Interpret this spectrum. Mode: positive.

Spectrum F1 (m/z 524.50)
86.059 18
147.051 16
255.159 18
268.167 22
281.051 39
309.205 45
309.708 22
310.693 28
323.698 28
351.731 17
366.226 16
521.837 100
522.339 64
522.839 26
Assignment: Likely siloxane background ion. A better scan would help confirm this. (p = 0.93). tR 9.1 min.

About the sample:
Organism or sample type: Homo sapiens
Mass spectrometer: TripleTOF 5600+
Method: SWATH positive mode
Clinical group: NASH without carcinoma
Material: serum
Project: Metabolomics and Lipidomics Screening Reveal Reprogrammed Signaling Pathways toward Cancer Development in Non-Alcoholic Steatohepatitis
